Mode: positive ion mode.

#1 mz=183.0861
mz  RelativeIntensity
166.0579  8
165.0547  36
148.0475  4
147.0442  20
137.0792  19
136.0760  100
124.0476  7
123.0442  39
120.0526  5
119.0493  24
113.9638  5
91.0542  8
Tentative composition C6H15O6+. This ion alone may not settle the call. Some main peaks are unassigned, so the spectrum may be mixed. Retention 0.3 min.

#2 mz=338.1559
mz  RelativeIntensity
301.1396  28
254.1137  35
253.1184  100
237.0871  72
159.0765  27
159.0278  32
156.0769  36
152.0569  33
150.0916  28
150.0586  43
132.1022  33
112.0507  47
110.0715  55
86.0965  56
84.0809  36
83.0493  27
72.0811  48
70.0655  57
Small ions: 159.0765 C6H11N2O3+, 156.0769 C6H10N3O2+, 150.0916 C9H12NO+, 132.1022 C6H14NO2+, 112.0507 C4H6N3O+, 110.0715 C5H8N3+, 86.0965 C5H12N+, 84.0809 C5H10N+, 83.0493 C5H7O+, 72.0811 C4H10N+, 70.0655 C4H8N+. Often a marker: 110.0715 (histidine immonium), 86.0965 (leucine or isoleucine immonium), 84.0809 (lysine or pipecolate immonium); isomers are possible. No confident formula. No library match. Retention 0.3 min.

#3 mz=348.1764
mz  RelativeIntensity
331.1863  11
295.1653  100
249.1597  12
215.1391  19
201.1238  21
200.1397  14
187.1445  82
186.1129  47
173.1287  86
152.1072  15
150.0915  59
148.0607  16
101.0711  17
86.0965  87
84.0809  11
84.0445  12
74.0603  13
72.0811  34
C14H26N3O7+; most likely C14H25N3O7 as [M+H]+. No structure assigned. (p = 0.99). Retention 0.5 min.
Peak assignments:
215.1391 C10H19N2O3+
201.1238 C9H17N2O3+
200.1397 C9H18N3O2+
187.1445 C9H19N2O2+
186.1129 C9H16NO3+
173.1287 C8H17N2O2+
152.1072 C9H14NO+
150.0915 C9H12NO+
148.0607 C5H10NO4+
101.0711 C4H9N2O+
86.0965 C5H12N+
84.0809 C5H10N+
84.0445 C4H6NO+
74.0603 C3H8NO+
72.0811 C4H10N+

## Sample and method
Sample origin: Homo sapiens
Acquired on: Q Exactive
Study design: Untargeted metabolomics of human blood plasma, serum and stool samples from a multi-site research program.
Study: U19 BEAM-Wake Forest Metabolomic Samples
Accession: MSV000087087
